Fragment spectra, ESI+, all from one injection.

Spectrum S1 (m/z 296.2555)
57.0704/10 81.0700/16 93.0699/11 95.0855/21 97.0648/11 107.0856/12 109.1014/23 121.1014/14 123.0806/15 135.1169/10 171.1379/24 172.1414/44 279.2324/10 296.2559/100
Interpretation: Fragments with one fitting formula: 95.0855 C7H11+, 93.0699 C7H9+, 81.0700 C6H9+, 57.0704 C4H9+. Formula: undetermined. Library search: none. RT 4.2 min.

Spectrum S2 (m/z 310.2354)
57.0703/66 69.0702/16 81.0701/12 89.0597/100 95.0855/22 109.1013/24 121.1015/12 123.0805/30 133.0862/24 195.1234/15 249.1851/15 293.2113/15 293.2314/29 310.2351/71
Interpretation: Ion formula probably C16H33NNaO3+. (p = 0.59). RT 4.4 min.
Peaks: 310.2351 = C16H33NNaO3+ precursor; 123.0805 = C8H11O+; 121.1015 = C9H13+; 109.1013 = C8H13+; 95.0855 = C7H11+; 81.0701 = C6H9+; 69.0702 = C5H9+; 57.0703 = C4H9+

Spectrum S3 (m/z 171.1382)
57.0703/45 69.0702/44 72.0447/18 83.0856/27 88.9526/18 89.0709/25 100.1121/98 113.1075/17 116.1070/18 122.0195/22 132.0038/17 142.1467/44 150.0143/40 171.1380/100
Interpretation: Ion formula probably C10H19O2+. This scan alone may not settle the call. Some main peaks are unassigned, so the spectrum may be mixed. RT 4.1 min.

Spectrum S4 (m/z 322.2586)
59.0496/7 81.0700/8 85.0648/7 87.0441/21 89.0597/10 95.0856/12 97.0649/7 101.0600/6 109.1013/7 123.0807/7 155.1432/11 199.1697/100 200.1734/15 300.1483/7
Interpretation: Composition C16H36NO5+; not identified further. Some main peaks are unassigned, so the spectrum may be mixed. RT 3.8 min.

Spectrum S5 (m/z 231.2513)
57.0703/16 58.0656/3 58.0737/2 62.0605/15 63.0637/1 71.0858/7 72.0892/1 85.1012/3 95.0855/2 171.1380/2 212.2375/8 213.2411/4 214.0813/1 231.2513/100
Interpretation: Ion formula probably C14H32NO+. The selected precursor is its M+1 isotope peak. (p = 0.90). RT 4.2 min.

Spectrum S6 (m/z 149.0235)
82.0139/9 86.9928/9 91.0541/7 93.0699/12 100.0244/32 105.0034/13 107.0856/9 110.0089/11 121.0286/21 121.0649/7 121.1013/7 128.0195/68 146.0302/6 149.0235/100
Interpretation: Ion formula probably C8H5O3+. This spectrum alone may not be enough to confirm it. Some main peaks are unassigned, so the spectrum may be mixed. RT 3.9 min.

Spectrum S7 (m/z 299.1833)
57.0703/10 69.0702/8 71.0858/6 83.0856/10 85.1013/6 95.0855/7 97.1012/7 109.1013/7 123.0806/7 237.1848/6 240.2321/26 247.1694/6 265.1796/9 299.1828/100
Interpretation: Fragments with one fitting formula: 109.1013 C8H13+, 97.1012 C7H13+, 95.0855 C7H11+, 85.1013 C6H13+, 83.0856 C6H11+, 71.0858 C5H11+, 69.0702 C5H9+, 57.0703 C4H9+. Formula: undetermined. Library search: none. RT 4.3 min.

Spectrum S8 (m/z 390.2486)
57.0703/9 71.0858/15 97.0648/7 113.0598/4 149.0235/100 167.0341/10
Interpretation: Ion formula probably C19H36NO7+. This spectrum alone may not be enough to confirm it. (p = 0.65). RT 3.7 min.
Peaks: 167.0341 = C8H7O4+; 149.0235 = C8H5O3+; 113.0598 = C6H9O2+; 97.0648 = C6H9O+; 71.0858 = C5H11+; 57.0703 = C4H9+

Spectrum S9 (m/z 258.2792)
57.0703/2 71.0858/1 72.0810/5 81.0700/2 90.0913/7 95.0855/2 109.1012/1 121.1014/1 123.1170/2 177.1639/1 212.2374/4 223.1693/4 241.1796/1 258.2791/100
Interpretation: Likely formula C16H36NO ([M]+, ion C16H36NO+). Class: Organonitrogen compounds. (p = 0.76). RT 4.3 min.
Ranked candidates for C16H36NO [M]+: dodecyl-(2-hydroxyethyl)-dimethylazanium, CCCCCCCCCCCC[N+](C)(C)CCO, p=0.50; not listed, p=0.50
Peaks: 258.2791 = C16H36NO+ precursor; 212.2374 = C14H30N+ loss of C2H6O; 123.1170 = C9H15+; 109.1012 = C8H13+; 95.0855 = C7H11+; 90.0913 = C4H12NO+; 81.0700 = C6H9+; 72.0810 = C4H10N+; 71.0858 = C5H11+; 57.0703 = C4H9+

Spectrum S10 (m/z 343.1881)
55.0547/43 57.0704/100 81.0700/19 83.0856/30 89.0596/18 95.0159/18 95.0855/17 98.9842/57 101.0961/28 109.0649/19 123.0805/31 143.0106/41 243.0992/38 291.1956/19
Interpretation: Likely formula C16H32O5 ([M+K]+, ion C16H32KO5+). This ion alone may not settle the call. (p = 0.85). RT 4.1 min.
Peaks: 243.0992 = C10H20KO4+; 143.0106 = C4H8KO3+; 123.0805 = C8H11O+; 109.0649 = C7H9O+; 101.0961 = C6H13O+; 98.9842 = C2H4KO2+; 95.0855 = C7H11+; 89.0596 = C4H9O2+; 83.0856 = C6H11+; 81.0700 = C6H9+; 57.0704 = C4H9+; 55.0547 = C4H7+

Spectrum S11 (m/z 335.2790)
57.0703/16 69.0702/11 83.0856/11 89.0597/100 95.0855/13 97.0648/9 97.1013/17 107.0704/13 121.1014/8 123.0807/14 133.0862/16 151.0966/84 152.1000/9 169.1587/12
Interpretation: Likely formula C18H38O5 ([M+H]+, ion C18H39O5+). (p = 0.97). RT 4.4 min.
Ranked candidates for C18H38O5 [M+H]+: 12-[2-[2-(2-hydroxyethoxy)ethoxy]ethoxy]dodecan-1-ol, OCCCCCCCCCCCCOCCOCCOCCO, p=0.08; 1-[2-[2-(2-hydroxyethoxy)ethoxy]ethoxy]dodecan-2-ol, CCCCCCCCCCC(O)COCCOCCOCCO, p=0.07; CCCCCCCCCCCC(O)OCCOCCOCCO (in silico), p=0.03; not listed, p=0.82
Peaks: 169.1587 = C11H21O+; 151.0966 = C6H15O4+; 123.0807 = C8H11O+; 121.1014 = C9H13+; 107.0704 = C4H11O3+; 97.1013 = C7H13+; 97.0648 = C6H9O+; 95.0855 = C7H11+; 83.0856 = C6H11+; 69.0702 = C5H9+; 57.0703 = C4H9+

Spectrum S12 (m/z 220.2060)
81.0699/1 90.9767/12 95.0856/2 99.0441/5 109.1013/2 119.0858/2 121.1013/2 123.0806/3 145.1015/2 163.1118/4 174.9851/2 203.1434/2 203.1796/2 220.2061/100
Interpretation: Ion formula probably C15H26N+. RT 3.9 min.

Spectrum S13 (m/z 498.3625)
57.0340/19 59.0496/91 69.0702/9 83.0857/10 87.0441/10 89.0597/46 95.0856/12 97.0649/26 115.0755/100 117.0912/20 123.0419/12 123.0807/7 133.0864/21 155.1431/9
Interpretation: Likely formula C24H48O9 ([M+NH4]+, ion C24H52NO9+). (p = 0.77). RT 4.1 min.
Peaks: 155.1431 = C10H19O+; 133.0864 = C6H13O3+; 123.0807 = C8H11O+; 117.0912 = C6H13O2+; 115.0755 = C6H11O2+; 97.0649 = C6H9O+; 95.0856 = C7H11+; 89.0597 = C4H9O2+; 87.0441 = C4H7O2+; 83.0857 = C6H11+; 69.0702 = C5H9+; 59.0496 = C3H7O+; 57.0340 = C3H5O+

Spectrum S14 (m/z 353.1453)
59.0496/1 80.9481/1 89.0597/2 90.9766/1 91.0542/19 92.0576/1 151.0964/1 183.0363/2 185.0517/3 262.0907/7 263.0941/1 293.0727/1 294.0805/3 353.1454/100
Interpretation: [M]+ of C25H22P, probably Benzyltriphenylphosphonium, c1ccc(C[P+](c2ccccc2)(c2ccccc2)c2ccccc2)cc1. RT 4.0 min.

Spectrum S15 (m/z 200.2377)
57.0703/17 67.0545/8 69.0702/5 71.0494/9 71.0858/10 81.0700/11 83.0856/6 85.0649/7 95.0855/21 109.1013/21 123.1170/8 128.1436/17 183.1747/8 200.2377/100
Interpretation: Ion formula probably C13H30N+. RT 4.3 min.

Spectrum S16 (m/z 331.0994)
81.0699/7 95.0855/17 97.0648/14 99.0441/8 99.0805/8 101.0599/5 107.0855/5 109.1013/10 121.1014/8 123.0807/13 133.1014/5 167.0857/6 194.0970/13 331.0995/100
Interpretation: Fragments with one fitting formula: 133.1014 C10H13+, 123.0807 C8H11O+, 121.1014 C9H13+, 109.1013 C8H13+, 107.0855 C8H11+, 101.0599 C5H9O2+, 99.0805 C6H11O+, 99.0441 C5H7O2+, 97.0648 C6H9O+, 95.0855 C7H11+, 81.0699 C6H9+. Formula candidates: C16H13F2N4O2+ (score 0.34, explains 92%). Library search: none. RT 4.0 min.

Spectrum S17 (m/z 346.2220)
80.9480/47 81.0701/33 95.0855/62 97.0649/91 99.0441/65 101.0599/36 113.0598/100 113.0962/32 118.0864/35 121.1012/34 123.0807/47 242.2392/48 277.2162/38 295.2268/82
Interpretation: Fragments with one fitting formula: 123.0807 C8H11O+, 121.1012 C9H13+, 118.0864 C5H12NO2+, 113.0962 C7H13O+, 113.0598 C6H9O2+, 101.0599 C5H9O2+, 99.0441 C5H7O2+, 97.0649 C6H9O+, 95.0855 C7H11+, 81.0701 C6H9+. Formula: undetermined. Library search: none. RT 4.2 min.

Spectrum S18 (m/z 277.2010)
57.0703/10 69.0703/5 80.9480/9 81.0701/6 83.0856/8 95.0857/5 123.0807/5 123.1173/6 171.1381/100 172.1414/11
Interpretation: Tentatively 2-[2-(2-hydroxyethoxy)ethoxy]ethyl octanoate, CCCCCCCC(=O)OCCOCCOCCO (C14H28O5, [M+H]+). (p = 0.60). RT 3.9 min.
Ranked candidates for C14H28O5 [M+H]+: 2-[2-(2-hydroxyethoxy)ethoxy]ethyl octanoate, CCCCCCCC(=O)OCCOCCOCCO, p=0.60; not listed, p=0.40
Peaks: 171.1381 = C10H19O2+; 123.1173 = C9H15+; 123.0807 = C8H11O+; 95.0857 = C7H11+; 83.0856 = C6H11+; 81.0701 = C6H9+; 69.0703 = C5H9+; 57.0703 = C4H9+

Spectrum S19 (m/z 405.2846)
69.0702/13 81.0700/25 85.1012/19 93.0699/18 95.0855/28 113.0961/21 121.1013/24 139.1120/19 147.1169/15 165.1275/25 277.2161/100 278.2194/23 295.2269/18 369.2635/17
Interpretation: A weak lead: MG 18:1;O3, C21H40O7, [M+H]+. (p = 0.53). RT 4.1 min.
Peaks: 369.2635 = C21H37O5+ loss of 2 H2O; 295.2269 = C18H31O3+; 277.2161 = C18H29O2+; 165.1275 = C11H17O+; 147.1169 = C11H15+; 139.1120 = C9H15O+; 121.1013 = C9H13+; 113.0961 = C7H13O+; 95.0855 = C7H11+; 93.0699 = C7H9+; 85.1012 = C6H13+; 81.0700 = C6H9+; 69.0702 = C5H9+

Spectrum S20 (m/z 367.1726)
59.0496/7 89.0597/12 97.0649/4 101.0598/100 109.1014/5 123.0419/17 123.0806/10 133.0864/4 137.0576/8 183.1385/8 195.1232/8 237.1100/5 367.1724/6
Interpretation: Likely formula C17H28O7 ([M+Na]+, ion C17H28NaO7+). This ion alone may not settle the call. (p = 0.84). RT 3.7 min.
Peaks: 367.1724 = C17H28NaO7+ precursor; 237.1100 = C11H18NaO4+; 195.1232 = C8H19O5+; 183.1385 = C11H19O2+; 137.0576 = C6H10NaO2+; 133.0864 = C6H13O3+; 123.0806 = C8H11O+; 123.0419 = C5H8NaO2+; 109.1014 = C8H13+; 101.0598 = C5H9O2+; 97.0649 = C6H9O+; 89.0597 = C4H9O2+; 59.0496 = C3H7O+

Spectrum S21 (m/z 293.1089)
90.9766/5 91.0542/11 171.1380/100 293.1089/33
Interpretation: Fragments with one fitting formula: 91.0542 C7H7+. Formula: undetermined. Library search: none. RT 4.2 min.

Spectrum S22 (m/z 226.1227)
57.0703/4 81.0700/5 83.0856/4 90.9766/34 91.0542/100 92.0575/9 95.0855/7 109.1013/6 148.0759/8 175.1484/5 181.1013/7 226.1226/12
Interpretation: Ion formula probably C15H16NO+. (p = 0.78). RT 4.3 min.
Peaks: 226.1226 = C15H16NO+ precursor; 181.1013 = C14H13+ loss of CH3NO; 148.0759 = C9H10NO+ loss of C6H6; 95.0855 = C7H11+; 91.0542 = C7H7+; 83.0856 = C6H11+; 81.0700 = C6H9+; 57.0703 = C4H9+

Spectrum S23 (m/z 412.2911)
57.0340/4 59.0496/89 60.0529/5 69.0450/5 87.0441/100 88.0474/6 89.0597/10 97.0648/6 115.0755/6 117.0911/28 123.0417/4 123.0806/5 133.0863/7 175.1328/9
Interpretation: Ion formula probably C19H42NO8+. (p = 0.66). RT 4.0 min.
Ranked candidates for C19H38O8 [M+NH4]+: CC(COC(C)COC(C)COC(C)COC(C)COC(C)CO)OC=O (in silico), p=0.10; CC(O)COC(C)COC(C)COC(C)COC(C)COC(C)COC=O (in silico), p=0.06; not listed, p=0.84
Peaks: 175.1328 = C9H19O3+; 133.0863 = C6H13O3+; 123.0806 = C8H11O+; 117.0911 = C6H13O2+; 115.0755 = C6H11O2+; 97.0648 = C6H9O+; 89.0597 = C4H9O2+; 87.0441 = C4H7O2+; 59.0496 = C3H7O+; 57.0340 = C3H5O+

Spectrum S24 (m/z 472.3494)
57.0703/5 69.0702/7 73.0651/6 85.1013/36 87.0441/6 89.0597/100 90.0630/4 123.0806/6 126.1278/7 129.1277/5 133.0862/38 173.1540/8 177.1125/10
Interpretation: Tentatively CCCCCCOCCOCCOCCOCCOCCOCCOCCOCCO (C22H46O9, [M+NH4]+). Class: Organooxygen compounds. (p = 0.57). RT 4.1 min.
Ranked candidates for C22H46O9 [M+NH4]+: CCCCCCOCCOCCOCCOCCOCCOCCOCCOCCO, p=0.57; CCC(C)CCOCCOCCOCCOCCOCCOCCOCCOCCO, p=0.08; not listed, p=0.35
Peaks: 177.1125 = C8H17O4+; 173.1540 = C10H21O2+; 133.0862 = C6H13O3+; 129.1277 = C8H17O+; 123.0806 = C8H11O+; 89.0597 = C4H9O2+; 87.0441 = C4H7O2+; 85.1013 = C6H13+; 73.0651 = C4H9O+; 69.0702 = C5H9+; 57.0703 = C4H9+

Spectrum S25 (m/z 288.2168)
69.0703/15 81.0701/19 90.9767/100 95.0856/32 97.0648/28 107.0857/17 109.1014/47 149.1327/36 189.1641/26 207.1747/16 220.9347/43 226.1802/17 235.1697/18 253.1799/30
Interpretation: Likely formula C15H26O4 ([M+NH4]+, ion C15H30NO4+). (p = 0.85). RT 3.9 min.
Peaks: 253.1799 = C15H25O3+ loss of H2O + NH3; 235.1697 = C15H23O2+ loss of 2 H2O + NH3; 226.1802 = C13H24NO2+ loss of C2H6O2; 207.1747 = C14H23O+ loss of CH7NO3; 189.1641 = C14H21+ loss of CH9NO4; 149.1327 = C11H17+; 109.1014 = C8H13+; 107.0857 = C8H11+; 97.0648 = C6H9O+; 95.0856 = C7H11+; 81.0701 = C6H9+; 69.0703 = C5H9+

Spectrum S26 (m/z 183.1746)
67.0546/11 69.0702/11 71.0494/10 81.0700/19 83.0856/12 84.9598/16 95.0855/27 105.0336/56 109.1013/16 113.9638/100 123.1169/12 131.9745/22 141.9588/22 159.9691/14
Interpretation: Likely formula C12H22O ([M+H]+, ion C12H23O+). Some main peaks are unassigned, so the spectrum may be mixed. RT 4.1 min.

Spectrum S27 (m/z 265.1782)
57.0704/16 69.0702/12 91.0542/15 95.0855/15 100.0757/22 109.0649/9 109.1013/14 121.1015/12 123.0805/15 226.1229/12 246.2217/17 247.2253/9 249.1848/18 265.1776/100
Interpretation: Fragments with one fitting formula: 123.0805 C8H11O+, 121.1015 C9H13+, 109.1013 C8H13+, 109.0649 C7H9O+, 100.0757 C5H10NO+, 95.0855 C7H11+, 91.0542 C7H7+, 69.0702 C5H9+, 57.0704 C4H9+. Often a marker: 91.0542 (benzyl or tropylium); isomers are possible. Formula: undetermined. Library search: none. RT 4.4 min.

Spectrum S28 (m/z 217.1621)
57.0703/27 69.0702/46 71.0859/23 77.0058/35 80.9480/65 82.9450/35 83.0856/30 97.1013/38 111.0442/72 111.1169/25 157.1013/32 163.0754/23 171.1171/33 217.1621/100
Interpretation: Ion formula probably C12H25OS+. This spectrum alone may not be enough to confirm it. RT 4.3 min.

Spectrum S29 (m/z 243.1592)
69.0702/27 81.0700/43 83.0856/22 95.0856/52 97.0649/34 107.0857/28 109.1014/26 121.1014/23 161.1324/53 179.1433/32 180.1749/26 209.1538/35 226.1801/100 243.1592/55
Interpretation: Composition C13H23O4+; not identified further. (p = 1.00). RT 3.9 min.
Peaks: 243.1592 = C13H23O4+ precursor; 179.1433 = C12H19O+ loss of CH2O2 + H2O; 161.1324 = C12H17+ loss of CH6O4; 121.1014 = C9H13+; 109.1014 = C8H13+; 107.0857 = C8H11+; 97.0649 = C6H9O+; 95.0856 = C7H11+; 83.0856 = C6H11+; 81.0700 = C6H9+; 69.0702 = C5H9+

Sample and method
Instrument: Q Exactive
Run type: blank
Dataset: Schizophrenia and aging study
